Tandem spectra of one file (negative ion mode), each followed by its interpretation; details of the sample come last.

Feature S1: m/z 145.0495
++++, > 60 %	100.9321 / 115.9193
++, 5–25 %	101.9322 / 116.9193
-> Reads as inorganic or metal-containing ion. (p = 0.80) The spectrum may be mixed. Observed at 1164 s. CE 21.5.

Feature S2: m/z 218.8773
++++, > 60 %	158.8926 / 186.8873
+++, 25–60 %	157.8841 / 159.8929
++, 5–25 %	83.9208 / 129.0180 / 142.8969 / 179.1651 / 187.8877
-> Reads as inorganic or metal-containing ion. (p = 0.80). Observed at 1164 s. CE 21.5.

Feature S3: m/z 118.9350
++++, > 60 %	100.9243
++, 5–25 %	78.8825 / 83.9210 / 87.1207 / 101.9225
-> Reads as inorganic or metal-containing ion. (p = 0.80) The spectrum may be mixed. Observed at 1164 s. CE 21.5.

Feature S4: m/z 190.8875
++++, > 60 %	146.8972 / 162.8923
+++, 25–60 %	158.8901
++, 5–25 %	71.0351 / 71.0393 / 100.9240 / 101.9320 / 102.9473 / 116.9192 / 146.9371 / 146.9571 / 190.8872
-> Reads as inorganic or metal-containing ion. (p = 0.80) The spectrum may be mixed. Observed at 1164 s. CE 21.5.

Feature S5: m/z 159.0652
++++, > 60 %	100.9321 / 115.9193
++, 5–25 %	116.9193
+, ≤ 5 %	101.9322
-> Reads as inorganic or metal-containing ion. (p = 0.80) The spectrum may be mixed. Observed at 1165 s. CE 21.5.

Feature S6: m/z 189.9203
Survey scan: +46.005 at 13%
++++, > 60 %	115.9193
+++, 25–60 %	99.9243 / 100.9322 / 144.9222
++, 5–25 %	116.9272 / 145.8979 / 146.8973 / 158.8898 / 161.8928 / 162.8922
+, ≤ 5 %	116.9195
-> Reads as inorganic or metal-containing ion. (p = 0.80). Observed at 1165 s. CE 21.5.

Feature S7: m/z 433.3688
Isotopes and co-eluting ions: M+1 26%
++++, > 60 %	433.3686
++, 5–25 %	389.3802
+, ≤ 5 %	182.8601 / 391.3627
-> Tentative composition C28H49O3-. Observed at 1165 s. CE 21.5.

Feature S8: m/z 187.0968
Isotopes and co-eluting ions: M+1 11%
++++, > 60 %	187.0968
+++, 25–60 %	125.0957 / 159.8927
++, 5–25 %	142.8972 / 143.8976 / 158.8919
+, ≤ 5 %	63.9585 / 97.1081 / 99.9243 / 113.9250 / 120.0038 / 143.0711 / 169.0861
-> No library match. No formula scored well. Neutral losses: H2O to 169.0861. Observed at 1166 s. CE 21.5.

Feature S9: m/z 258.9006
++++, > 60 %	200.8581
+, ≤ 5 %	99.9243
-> Reads as inorganic or metal-containing ion. (p = 0.65). Observed at 1167 s. CE 21.5.

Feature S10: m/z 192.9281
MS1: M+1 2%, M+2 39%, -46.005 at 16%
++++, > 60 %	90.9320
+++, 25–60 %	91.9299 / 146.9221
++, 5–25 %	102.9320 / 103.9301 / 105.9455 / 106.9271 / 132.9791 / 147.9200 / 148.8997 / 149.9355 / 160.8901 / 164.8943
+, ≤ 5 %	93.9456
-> Reads as inorganic or metal-containing ion. (p = 0.80). Observed at 1168 s. CE 21.5.

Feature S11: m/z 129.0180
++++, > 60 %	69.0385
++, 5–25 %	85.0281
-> Reads as inorganic or metal-containing ion. This scan alone may not settle the call. (p = 0.78) The spectrum may be mixed. Observed at 1168 s. CE 21.5.

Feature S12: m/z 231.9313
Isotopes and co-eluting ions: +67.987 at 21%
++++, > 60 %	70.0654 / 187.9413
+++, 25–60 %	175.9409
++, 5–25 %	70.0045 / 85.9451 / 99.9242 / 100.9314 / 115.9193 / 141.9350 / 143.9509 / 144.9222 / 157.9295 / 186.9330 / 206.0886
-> Reads as inorganic or metal-containing ion. (p = 0.80). Observed at 1169 s. CE 21.5.

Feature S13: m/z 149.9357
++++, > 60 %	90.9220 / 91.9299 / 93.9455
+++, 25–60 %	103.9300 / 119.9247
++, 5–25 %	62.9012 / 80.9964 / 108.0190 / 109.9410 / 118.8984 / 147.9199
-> Reads as inorganic or metal-containing ion. (p = 0.80). Observed at 1170 s. CE 21.5.

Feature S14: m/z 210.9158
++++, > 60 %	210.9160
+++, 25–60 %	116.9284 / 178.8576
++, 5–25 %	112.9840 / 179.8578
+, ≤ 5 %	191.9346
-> Reads as inorganic or metal-containing ion. (p = 0.80). Observed at 1170 s. CE 21.5.

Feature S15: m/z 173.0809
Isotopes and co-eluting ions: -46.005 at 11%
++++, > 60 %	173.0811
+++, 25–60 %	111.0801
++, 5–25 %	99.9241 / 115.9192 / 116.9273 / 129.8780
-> Reads as inorganic or metal-containing ion. This scan alone may not settle the call. (p = 0.78). Observed at 1170 s. CE 21.5.

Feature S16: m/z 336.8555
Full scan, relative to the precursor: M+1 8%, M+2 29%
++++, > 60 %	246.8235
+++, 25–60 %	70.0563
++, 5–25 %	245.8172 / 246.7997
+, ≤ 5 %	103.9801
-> Reads as inorganic or metal-containing ion. This scan alone may not settle the call. (p = 0.78). Observed at 1171 s. CE 21.5.

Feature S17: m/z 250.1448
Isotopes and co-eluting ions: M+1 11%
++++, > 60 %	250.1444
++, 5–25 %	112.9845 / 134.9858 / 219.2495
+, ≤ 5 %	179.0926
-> Reads as inorganic or metal-containing ion. This scan alone may not settle the call. (p = 0.78). Observed at 1171 s. CE 21.5.

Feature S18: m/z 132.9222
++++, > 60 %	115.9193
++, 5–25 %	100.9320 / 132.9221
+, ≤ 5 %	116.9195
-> Reads as inorganic or metal-containing ion. This scan alone may not settle the call. (p = 0.78). Observed at 1172 s. CE 21.5.

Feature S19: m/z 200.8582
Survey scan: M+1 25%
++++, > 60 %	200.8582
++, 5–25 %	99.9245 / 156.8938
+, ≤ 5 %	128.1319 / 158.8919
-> Reads as inorganic or metal-containing ion. (p = 0.80). Observed at 1172 s. CE 21.5.

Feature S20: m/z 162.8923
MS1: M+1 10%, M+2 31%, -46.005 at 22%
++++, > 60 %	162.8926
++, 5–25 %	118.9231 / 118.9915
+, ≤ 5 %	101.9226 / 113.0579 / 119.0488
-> Reads as inorganic or metal-containing ion. This scan alone may not settle the call. (p = 0.78). Observed at 1172 s. CE 21.5.

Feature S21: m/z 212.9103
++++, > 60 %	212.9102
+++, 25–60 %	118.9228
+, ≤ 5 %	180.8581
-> Reads as inorganic or metal-containing ion. (p = 0.80). Observed at 1172 s. CE 21.5.

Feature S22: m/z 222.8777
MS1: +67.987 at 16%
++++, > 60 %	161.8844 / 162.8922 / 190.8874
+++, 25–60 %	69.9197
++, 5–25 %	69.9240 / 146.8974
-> Reads as inorganic or metal-containing ion. (p = 0.80). Observed at 1173 s. CE 21.5.

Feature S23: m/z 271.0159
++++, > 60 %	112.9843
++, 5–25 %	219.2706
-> Reads as inorganic or metal-containing ion. This scan alone may not settle the call. (p = 0.78). Observed at 1173 s. CE 21.5.

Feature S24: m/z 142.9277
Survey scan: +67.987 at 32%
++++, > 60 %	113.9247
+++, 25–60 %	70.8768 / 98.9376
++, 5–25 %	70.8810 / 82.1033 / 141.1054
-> Reads as inorganic or metal-containing ion. (p = 0.80). Observed at 1173 s. CE 21.5.

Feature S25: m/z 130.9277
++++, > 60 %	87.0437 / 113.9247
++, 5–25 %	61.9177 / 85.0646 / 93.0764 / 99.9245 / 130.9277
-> Reads as inorganic or metal-containing ion. (p = 0.80) The spectrum may be mixed. Observed at 1176 s. CE 21.5.

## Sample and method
Sample origin: Solanum lycopersicum
Mass spectrometer: Thermo Q Exactive Plus Orbitrap
Material: roots
Strain: Moneymaker
Method: C30 reversed phase, negative mode
Treatment: hypoxia (48 h waterlogging)
Extract: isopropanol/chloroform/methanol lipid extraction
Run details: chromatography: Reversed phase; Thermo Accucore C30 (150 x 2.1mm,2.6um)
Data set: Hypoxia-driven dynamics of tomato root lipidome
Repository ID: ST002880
